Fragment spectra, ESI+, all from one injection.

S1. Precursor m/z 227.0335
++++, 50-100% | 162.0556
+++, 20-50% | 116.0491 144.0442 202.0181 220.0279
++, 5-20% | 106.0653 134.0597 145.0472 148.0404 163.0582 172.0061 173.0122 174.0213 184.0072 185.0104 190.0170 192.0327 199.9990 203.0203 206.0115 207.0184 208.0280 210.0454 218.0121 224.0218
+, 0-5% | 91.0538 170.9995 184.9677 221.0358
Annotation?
Unassigned. RT 100 s.

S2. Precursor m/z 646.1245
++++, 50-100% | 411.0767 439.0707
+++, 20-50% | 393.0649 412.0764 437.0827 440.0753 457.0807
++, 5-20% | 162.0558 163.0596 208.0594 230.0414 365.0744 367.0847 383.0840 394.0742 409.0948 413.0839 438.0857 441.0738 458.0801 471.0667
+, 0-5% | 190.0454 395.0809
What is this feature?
Formula candidates: C25H28NO19+ (100% of fragment height). RT 100 s.

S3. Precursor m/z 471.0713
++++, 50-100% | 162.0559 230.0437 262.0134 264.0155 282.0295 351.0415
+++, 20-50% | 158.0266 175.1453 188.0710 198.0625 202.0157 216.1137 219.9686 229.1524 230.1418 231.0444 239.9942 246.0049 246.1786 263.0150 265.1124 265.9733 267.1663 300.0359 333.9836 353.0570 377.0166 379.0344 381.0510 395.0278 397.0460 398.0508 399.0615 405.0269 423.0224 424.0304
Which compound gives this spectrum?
Formula candidates: C18H19N2O11S+ (91% of fragment height). RT 102 s.

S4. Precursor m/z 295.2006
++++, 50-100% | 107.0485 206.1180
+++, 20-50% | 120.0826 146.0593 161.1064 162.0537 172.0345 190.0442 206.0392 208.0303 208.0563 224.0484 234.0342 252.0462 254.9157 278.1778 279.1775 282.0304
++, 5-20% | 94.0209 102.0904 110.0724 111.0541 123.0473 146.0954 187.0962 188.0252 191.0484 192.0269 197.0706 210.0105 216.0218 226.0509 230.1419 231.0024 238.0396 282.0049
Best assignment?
Peaks explained: 206.1180 C12H16NO2+, 162.0537 C9H8NO2+, 161.1064 C10H13N2+, 146.0593 C9H8NO+, 111.0541 C5H7N2O+, 107.0485 C7H7O+. Ion formula probably C16H27N2O3+. Much of the strong signal is not assigned to this ion. RT 106 s.

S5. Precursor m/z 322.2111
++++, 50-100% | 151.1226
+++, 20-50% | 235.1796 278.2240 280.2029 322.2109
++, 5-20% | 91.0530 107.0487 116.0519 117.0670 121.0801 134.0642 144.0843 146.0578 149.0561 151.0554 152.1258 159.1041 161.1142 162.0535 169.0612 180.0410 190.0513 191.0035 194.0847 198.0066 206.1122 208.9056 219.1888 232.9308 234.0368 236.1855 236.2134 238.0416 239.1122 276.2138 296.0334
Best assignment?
Ion formula probably C17H28N3O3+. This scan alone may not settle the call. RT 109 s.
Chance of each structure for C17H27N3O3 [M+H]+: 0.10 CC(=O)NC(CCCCNCCCCc1cccnc1)C(=O)O (in silico); 0.90 something else

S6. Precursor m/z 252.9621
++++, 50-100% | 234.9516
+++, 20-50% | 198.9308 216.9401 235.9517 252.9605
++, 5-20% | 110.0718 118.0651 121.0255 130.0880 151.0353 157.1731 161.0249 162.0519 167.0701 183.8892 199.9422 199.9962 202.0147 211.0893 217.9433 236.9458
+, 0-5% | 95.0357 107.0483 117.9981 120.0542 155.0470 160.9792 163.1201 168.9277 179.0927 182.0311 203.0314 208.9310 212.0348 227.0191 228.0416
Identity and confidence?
Reads as inorganic or metal-containing ion. RT 111 s.

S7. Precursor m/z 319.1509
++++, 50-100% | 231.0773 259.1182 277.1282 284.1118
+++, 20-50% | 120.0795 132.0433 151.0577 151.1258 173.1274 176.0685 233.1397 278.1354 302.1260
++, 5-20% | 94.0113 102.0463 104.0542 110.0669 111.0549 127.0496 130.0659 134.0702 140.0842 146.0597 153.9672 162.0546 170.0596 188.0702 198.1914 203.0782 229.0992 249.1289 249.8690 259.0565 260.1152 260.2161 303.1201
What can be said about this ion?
Losses from the precursor: H2O + NH3 to 284.1118. Fragments with one fitting formula: 130.0659 C9H8N+, 111.0549 C5H7N2O+. Often a marker: 130.0659 (indole methylene); isomers are possible. Formula candidates: C14H19N6O3+ (91% of fragment height). RT 113 s.

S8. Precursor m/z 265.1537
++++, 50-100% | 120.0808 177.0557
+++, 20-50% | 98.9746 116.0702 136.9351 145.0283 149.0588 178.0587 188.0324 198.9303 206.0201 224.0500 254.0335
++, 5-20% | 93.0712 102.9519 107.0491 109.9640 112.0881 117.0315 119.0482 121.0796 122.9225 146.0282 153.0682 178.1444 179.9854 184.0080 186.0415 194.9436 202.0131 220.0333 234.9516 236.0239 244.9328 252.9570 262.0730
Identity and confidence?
Composition C14H21N2O3+; not identified further. This scan alone may not settle the call. Much of the strong signal is not assigned to this ion. RT 115 s.

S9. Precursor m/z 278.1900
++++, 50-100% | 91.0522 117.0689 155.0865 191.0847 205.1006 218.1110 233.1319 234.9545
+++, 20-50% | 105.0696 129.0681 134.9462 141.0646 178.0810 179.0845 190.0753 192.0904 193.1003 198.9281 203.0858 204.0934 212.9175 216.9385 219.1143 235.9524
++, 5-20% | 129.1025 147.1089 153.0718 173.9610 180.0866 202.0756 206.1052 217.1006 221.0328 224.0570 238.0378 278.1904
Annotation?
Losses from the precursor: C2H7N to 233.1319. Composition C20H24N+; not identified further. This scan alone may not settle the call. Much of the strong signal is not assigned to this ion. RT 117 s.

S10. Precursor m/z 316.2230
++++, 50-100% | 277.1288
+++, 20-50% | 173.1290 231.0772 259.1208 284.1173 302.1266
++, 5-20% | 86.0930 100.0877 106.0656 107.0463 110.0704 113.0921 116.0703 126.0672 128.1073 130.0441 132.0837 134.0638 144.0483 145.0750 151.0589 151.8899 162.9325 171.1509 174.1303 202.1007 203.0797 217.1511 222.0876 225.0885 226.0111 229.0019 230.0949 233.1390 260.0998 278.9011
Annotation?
Fragments with one fitting formula: 116.0703 C5H10NO2+, 106.0656 C7H8N+. RT 119 s.

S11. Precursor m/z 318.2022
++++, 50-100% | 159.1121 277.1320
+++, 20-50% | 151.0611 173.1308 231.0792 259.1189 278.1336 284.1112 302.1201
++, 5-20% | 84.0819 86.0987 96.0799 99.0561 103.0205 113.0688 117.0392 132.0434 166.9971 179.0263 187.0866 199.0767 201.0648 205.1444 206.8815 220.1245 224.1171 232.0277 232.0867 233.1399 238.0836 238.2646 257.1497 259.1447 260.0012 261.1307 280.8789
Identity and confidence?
Ion formula probably C14H28N3O5+. This scan alone may not settle the call. Much of the strong signal is not assigned to this ion. RT 126 s.

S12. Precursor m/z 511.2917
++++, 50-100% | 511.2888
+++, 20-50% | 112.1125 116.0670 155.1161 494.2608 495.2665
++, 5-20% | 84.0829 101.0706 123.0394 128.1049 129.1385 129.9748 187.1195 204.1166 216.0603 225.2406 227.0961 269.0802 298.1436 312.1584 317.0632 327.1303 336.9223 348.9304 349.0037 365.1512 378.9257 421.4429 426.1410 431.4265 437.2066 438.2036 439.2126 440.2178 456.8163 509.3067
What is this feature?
Fragments with one fitting formula: 129.1385 C7H17N2+, 112.1125 C7H14N+, 101.0706 C4H9N2O+. RT 132 s.

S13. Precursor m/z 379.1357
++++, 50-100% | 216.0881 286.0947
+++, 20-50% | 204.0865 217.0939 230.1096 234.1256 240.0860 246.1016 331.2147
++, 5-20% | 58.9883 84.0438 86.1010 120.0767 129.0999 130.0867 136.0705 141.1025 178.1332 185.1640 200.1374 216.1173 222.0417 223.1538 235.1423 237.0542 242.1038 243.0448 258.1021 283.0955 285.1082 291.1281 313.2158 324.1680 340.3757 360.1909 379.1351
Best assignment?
Ion formula probably C17H24NaO8+. The call may need more than this one scan. Much of the strong signal is not assigned to this ion. RT 132 s.

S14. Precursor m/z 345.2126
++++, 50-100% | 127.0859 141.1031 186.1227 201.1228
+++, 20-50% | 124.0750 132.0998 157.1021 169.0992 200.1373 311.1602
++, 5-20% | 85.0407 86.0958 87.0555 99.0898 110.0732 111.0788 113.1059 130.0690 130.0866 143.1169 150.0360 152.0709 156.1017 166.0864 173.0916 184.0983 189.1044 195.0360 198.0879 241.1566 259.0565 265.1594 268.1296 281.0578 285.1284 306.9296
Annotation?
C15H29N4O5+; most likely C15H28N4O5 as [M+H]+. No structure assigned. This scan alone may not settle the call. RT 136 s.
Chance of each structure for C15H28N4O5 [M+H]+: 0.17 Asn-Val-Leu, CC(C)CC(NC(=O)C(NC(=O)C(N)CC(N)=O)C(C)C)C(=O)O; 0.05 Asn-Val-Ile, CCC(C)C(NC(=O)C(NC(=O)C(N)CC(N)=O)C(C)C)C(=O)O; 0.78 something else

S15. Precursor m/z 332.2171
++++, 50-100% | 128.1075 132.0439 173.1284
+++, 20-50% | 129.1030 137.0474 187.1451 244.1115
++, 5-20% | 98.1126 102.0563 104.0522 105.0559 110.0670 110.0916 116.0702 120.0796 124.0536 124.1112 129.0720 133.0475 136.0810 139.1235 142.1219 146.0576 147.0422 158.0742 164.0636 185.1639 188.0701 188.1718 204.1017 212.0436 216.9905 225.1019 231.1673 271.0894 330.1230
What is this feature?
C15H30N3O5+; most likely C15H29N3O5 as [M+H]+. No structure assigned. This scan alone may not settle the call. RT 141 s.
Chance of each structure for C15H29N3O5 [M+H]+: 0.15 Thr-Val-Ile, CCC(C)C(NC(=O)C(NC(=O)C(N)C(C)O)C(C)C)C(=O)O; 0.14 Thr-Val-Leu, CC(C)CC(NC(=O)C(NC(=O)C(N)C(C)O)C(C)C)C(=O)O; 0.71 something else

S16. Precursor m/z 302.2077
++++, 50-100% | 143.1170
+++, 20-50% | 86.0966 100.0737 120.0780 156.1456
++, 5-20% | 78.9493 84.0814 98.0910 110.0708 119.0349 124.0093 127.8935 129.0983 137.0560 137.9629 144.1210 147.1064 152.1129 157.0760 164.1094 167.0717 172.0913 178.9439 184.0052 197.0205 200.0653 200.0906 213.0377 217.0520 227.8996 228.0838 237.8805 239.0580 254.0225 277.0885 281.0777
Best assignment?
Fragments with one fitting formula: 86.0966 C5H12N+, 84.0814 C5H10N+. Often a marker: 86.0966 (leucine or isoleucine immonium); isomers are possible. RT 142 s.

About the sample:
Sample origin: Mus musculus
Mass spectrometer: maXis
Run details: treatment stage: Post-treatment; material: feces; time: day after treatment: d15; treatment: pHMO in drinking water; method: C18 reverse phase, positive ESI LC-MS/MS
Keywords: Metabolomics
Repository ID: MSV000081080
